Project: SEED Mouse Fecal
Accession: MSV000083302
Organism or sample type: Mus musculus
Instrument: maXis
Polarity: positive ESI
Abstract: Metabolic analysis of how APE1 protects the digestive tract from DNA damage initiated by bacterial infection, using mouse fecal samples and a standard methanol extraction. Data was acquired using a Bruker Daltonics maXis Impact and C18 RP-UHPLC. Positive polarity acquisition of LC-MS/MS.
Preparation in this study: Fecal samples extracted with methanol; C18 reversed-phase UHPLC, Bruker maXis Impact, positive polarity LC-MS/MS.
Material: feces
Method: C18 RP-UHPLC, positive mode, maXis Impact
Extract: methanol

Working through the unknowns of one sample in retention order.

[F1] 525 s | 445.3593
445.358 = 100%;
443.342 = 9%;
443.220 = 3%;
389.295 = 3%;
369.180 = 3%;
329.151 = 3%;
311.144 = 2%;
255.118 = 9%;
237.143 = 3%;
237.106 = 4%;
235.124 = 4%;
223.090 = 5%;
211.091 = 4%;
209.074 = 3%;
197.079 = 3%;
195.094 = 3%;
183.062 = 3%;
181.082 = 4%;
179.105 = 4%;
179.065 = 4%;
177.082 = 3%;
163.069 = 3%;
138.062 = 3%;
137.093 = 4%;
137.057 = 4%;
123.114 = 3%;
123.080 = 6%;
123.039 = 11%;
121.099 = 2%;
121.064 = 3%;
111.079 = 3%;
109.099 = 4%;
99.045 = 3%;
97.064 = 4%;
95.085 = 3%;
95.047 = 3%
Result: Losses from the precursor: C4H8 to 389.295. Formula: undetermined. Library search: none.

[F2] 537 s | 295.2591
263.231 = 43%;
245.223 = 85% (C18H29+);
237.106 = 32%;
219.206 = 15%;
189.166 = 18%;
181.158 = 15% (C12H21O+);
179.141 = 15% (C12H19O+);
179.063 = 22%;
175.145 = 42%;
163.146 = 28% (C12H19+);
161.130 = 49% (C12H17+);
151.110 = 16% (C10H15O+);
149.131 = 43% (C11H17+);
147.114 = 84%;
137.130 = 19% (C10H17+);
137.094 = 29% (C9H13O+);
135.114 = 62%;
133.099 = 75% (C10H13+);
123.115 = 50% (C9H15+);
123.079 = 19% (C8H11O+);
121.100 = 38% (C9H13+);
119.084 = 66% (C9H11+);
111.080 = 15% (C7H11O+);
109.100 = 80% (C8H13+);
107.085 = 49% (C8H11+);
105.068 = 32% (C8H9+);
97.100 = 26% (C7H13+);
97.064 = 30% (C6H9O+);
95.085 = 100% (C7H11+);
93.069 = 41% (C7H9+);
91.053 = 46% (C7H7+);
83.084 = 47% (C6H11+);
81.069 = 93% (C6H9+);
79.055 = 26% (C6H7+);
69.070 = 37% (C5H9+);
67.053 = 29% (C5H7+)
Result: Likely the lipid FA 18:2 methyl ester (C19H34O2, [M+H]+). Confidence 0.78.

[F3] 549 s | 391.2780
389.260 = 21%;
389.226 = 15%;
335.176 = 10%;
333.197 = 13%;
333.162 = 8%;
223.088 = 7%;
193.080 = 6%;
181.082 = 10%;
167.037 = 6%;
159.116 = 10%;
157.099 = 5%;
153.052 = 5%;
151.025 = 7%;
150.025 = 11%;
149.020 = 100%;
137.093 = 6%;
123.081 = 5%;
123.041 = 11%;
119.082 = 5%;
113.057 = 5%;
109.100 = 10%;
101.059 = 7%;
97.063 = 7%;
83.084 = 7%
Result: Tentative composition C24H39O4+. A better scan would help confirm this. Some main peaks are unassigned, so the spectrum may be mixed.

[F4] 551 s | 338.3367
338.337 = 76% (precursor);
321.308 = 38%;
303.300 = 54% (C22H39+);
296.326 = 22%;
237.217 = 14%;
184.165 = 15%;
177.160 = 20%;
170.152 = 20% (C10H20NO+);
167.140 = 17%;
163.145 = 32%;
156.136 = 30% (C9H18NO+);
153.127 = 24% (C10H17O+);
149.129 = 95%;
142.120 = 27%;
139.109 = 28%;
135.114 = 85%;
128.105 = 43% (C7H14NO+);
125.095 = 33% (C8H13O+);
123.115 = 21% (C9H15+);
121.099 = 94% (C9H13+);
114.090 = 52% (C6H12NO+);
111.115 = 28% (C8H15+);
111.079 = 46% (C7H11O+);
109.100 = 78% (C8H13+);
107.084 = 65% (C8H11+);
100.075 = 62% (C5H10NO+);
97.100 = 100% (C7H13+);
97.064 = 50% (C6H9O+);
95.084 = 71% (C7H11+);
93.069 = 46% (C7H9+);
86.059 = 19% (C4H8NO+);
85.101 = 18% (C6H13+);
83.084 = 93% (C6H11+);
81.069 = 45% (C6H9+);
79.054 = 21% (C6H7+);
69.070 = 48% (C5H9+)
Result: Tentative composition C22H44NO+. Confidence 0.80.

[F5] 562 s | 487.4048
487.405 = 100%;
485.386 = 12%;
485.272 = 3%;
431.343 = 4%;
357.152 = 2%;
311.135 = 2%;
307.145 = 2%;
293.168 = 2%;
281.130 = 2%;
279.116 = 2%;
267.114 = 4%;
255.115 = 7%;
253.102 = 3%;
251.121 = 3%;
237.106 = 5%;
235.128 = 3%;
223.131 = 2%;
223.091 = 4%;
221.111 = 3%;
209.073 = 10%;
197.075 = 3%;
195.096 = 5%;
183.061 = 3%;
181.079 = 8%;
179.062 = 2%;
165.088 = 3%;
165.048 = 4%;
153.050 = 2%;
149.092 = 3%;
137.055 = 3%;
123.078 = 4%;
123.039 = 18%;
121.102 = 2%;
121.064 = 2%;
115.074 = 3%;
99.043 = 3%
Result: Losses from the precursor: C4H8 to 431.343. Small ions: 121.102 C9H13+. Formula: undetermined. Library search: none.

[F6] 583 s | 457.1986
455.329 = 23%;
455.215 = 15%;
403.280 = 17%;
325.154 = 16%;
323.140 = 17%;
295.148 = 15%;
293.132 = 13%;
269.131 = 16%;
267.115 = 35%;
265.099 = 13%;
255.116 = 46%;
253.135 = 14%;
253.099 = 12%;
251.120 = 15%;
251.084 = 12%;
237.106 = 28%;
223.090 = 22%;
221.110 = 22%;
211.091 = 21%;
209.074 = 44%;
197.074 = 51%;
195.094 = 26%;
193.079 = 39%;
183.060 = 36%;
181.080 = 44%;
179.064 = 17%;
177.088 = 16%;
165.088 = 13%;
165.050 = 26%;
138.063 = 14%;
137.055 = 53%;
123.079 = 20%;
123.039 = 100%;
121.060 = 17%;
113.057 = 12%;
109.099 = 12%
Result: Losses from the precursor: C5H8O4 to 325.154, C6H10O5 to 295.148. Formula: undetermined. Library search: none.

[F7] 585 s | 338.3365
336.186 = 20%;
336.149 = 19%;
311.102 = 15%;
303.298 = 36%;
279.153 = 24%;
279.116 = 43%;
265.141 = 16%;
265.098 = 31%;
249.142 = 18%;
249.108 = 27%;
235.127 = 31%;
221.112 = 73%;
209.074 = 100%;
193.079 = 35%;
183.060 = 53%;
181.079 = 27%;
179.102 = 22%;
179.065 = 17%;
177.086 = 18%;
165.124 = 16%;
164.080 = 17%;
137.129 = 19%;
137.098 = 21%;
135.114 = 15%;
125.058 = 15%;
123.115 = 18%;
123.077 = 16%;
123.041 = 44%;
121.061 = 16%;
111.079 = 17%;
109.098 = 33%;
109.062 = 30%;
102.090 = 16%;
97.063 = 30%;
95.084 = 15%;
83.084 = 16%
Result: Losses from the precursor: H2O + NH3 to 303.298. Small ions: 83.084 C6H11+. Formula: undetermined. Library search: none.

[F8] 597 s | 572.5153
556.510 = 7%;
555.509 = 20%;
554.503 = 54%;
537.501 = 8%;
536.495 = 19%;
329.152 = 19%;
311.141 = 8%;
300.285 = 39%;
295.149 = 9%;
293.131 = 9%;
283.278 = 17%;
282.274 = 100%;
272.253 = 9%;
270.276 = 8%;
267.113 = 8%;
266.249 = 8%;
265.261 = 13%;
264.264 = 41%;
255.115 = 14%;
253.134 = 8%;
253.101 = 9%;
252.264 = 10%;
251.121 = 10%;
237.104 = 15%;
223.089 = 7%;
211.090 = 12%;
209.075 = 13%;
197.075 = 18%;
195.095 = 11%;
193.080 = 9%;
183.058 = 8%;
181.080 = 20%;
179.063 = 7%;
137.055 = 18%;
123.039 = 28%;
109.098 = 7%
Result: Losses from the precursor: H2O to 554.503, 2 H2O to 536.495. Formula: undetermined. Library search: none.
